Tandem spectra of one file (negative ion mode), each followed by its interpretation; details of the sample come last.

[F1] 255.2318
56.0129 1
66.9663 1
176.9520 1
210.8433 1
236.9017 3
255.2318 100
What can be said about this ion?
Ion formula probably C16H31O2-. Eluted at 11.9 min. Collision energy 35.

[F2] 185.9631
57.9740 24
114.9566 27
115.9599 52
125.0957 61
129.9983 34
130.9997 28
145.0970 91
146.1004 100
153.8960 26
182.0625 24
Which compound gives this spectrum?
Likely inorganic or metal-containing ion. A better scan would help confirm this. (p = 0.78). Eluted at 11.9 min. Collision energy 35.

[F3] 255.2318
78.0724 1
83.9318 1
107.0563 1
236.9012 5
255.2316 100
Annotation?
Ion formula probably C16H31O2-. Eluted at 12.4 min. Collision energy 35.

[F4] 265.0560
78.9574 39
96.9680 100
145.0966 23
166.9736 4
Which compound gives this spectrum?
Likely inorganic or metal-containing ion. (p = 0.80). Eluted at 12.0 min. Collision energy 40.

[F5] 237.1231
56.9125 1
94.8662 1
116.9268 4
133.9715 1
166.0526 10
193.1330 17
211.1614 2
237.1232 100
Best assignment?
Ion formula probably C12H17N2O3-. A better scan would help confirm this. Eluted at 12.2 min. Collision energy 35.

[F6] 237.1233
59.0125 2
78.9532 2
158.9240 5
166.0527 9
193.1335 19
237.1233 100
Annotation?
Ion formula probably C12H17N2O3-. A better scan would help confirm this. Eluted at 12.6 min. Collision energy 35.

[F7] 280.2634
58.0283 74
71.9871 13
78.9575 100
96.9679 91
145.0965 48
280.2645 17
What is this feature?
Ion formula probably C18H34NO-. A better scan would help confirm this. Much of the strong signal is not assigned to this ion. Eluted at 12.3 min. Collision energy 40.

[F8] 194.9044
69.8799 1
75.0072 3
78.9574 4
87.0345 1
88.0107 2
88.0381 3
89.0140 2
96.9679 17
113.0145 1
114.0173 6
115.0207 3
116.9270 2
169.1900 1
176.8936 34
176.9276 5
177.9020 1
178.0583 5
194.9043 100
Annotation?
Likely inorganic or metal-containing ion. (p = 0.80). Eluted at 12.2 min. Collision energy 35.

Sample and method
Source: Mus musculus
MS platform: Thermo Q Exactive Orbitrap
Sample metadata: treatment: 13C-glucose infusion of dam for 3 hours; health: normal pregnancy (euglycemic); material: maternal serum; time: embryonic day 15; genotype: wild type dam
Project: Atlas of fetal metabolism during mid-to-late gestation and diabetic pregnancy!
